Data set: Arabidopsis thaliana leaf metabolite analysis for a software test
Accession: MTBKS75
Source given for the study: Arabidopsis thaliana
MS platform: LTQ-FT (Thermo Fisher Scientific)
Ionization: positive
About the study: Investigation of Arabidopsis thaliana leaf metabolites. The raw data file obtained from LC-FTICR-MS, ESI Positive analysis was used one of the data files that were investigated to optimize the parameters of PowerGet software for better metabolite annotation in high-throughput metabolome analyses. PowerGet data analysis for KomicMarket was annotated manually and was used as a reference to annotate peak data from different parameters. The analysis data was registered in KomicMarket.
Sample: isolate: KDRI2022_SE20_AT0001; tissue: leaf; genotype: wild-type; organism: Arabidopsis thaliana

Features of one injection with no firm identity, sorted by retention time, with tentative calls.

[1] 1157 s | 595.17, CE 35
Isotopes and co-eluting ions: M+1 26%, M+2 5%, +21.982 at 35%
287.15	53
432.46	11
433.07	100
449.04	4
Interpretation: Best ion formula, uncertain: C27H31O15+. This spectrum alone may not be enough to confirm it. Confidence 0.84.

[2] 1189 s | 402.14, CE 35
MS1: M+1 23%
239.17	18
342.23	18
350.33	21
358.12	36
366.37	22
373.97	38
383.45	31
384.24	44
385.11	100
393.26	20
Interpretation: Best ion formula, uncertain: C17H24NO10+. This spectrum alone may not be enough to confirm it.

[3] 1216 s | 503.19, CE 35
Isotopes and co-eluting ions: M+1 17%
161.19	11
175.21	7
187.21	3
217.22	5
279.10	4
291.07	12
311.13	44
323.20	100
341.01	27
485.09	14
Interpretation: Best ion formula, uncertain: C26H31O10+. This spectrum alone may not be enough to confirm it. Confidence 0.69.
Ranked candidates for C26H32O11 [M+H-H2O]+: 23% Dehydrodiconiferyl alcohol 4-O-beta-D-glucopyranoside, COc1cc(C2Oc3c(OC)cc(C=CCO)cc3C2CO)ccc1OC1OC(CO)C(O)C(O)C1O | 4% COc1cc(C2Oc3c(OC)cc(C=CCO)cc3C2COC2OC(CO)C(O)C(O)C2O)ccc1O | 3% COc1cc(C2Oc3c(OC)cc(C=CCOC4OC(CO)C(O)C(O)C4O)cc3C2CO)ccc1O | 70% none of these

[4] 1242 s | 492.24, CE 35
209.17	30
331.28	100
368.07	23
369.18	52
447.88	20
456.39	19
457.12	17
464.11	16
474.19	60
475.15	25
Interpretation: Best ion formula, uncertain: C22H38NO11+. This spectrum alone may not be enough to confirm it.

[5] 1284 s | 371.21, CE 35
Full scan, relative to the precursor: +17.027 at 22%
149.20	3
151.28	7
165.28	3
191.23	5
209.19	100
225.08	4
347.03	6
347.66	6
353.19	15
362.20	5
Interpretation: Best ion formula, uncertain: C19H31O7+. This spectrum alone may not be enough to confirm it. Confidence 0.64.

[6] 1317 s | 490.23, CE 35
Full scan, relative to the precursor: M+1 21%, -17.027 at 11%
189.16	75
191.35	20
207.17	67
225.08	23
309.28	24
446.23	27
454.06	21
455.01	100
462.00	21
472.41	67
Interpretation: Best ion formula, uncertain: C22H36NO11+. This spectrum alone may not be enough to confirm it.

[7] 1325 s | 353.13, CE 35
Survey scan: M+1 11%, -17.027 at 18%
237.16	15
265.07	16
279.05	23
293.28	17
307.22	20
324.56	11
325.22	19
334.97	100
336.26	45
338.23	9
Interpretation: Best ion formula, uncertain: C16H21N2O7+. This spectrum alone may not be enough to confirm it.

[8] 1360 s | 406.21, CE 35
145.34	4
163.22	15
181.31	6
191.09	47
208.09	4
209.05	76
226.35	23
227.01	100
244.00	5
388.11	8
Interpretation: Best ion formula, uncertain: C18H32NO9+. This spectrum alone may not be enough to confirm it.

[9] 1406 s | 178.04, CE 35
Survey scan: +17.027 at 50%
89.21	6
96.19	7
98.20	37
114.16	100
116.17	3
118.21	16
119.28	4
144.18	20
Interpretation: Best ion formula, uncertain: C6H12NOS2+. This spectrum alone may not be enough to confirm it.

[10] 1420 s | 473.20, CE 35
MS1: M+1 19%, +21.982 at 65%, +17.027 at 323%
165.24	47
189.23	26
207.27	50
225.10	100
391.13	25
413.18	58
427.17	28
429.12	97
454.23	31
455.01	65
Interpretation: Best ion formula, uncertain: C22H33O11+. This spectrum alone may not be enough to confirm it.

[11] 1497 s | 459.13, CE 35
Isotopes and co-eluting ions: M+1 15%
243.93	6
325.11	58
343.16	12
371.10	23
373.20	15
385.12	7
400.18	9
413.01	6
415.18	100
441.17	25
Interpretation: Best ion formula, uncertain: C23H23O10+. This spectrum alone may not be enough to confirm it.

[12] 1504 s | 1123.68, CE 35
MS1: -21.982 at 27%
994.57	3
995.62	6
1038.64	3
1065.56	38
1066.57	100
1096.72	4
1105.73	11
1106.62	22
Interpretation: Best ion formula, uncertain: C60H92N8NaO11+. This spectrum alone may not be enough to confirm it.

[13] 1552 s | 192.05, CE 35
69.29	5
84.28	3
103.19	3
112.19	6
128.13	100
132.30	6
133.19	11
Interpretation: Best ion formula, uncertain: C7H14NOS2+. This spectrum alone may not be enough to confirm it.

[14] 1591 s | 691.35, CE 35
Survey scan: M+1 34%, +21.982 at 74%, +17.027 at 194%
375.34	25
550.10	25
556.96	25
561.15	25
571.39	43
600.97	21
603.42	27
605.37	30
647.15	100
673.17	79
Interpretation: Best ion formula, uncertain: C33H55O15+. This spectrum alone may not be enough to confirm it.

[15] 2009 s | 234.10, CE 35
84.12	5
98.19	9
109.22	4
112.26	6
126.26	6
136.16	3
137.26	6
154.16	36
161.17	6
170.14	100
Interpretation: Best ion formula, uncertain: C10H20NOS2+. This spectrum alone may not be enough to confirm it.

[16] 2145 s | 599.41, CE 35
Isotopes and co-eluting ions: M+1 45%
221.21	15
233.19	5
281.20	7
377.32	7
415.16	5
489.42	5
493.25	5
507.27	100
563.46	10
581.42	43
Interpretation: Best ion formula, uncertain: C40H55O4+. This spectrum alone may not be enough to confirm it.

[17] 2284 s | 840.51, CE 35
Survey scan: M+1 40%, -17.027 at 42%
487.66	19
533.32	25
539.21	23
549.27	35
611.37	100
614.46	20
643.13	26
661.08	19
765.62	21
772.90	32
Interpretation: Best ion formula, uncertain: C44H74NO14+. This spectrum alone may not be enough to confirm it. Confidence 0.55.

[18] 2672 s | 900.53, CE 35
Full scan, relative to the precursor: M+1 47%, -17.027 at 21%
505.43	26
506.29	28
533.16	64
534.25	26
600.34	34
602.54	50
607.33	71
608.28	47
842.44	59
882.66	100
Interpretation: Best ion formula, uncertain: C46H78NO16+. This spectrum alone may not be enough to confirm it. Confidence 0.55.
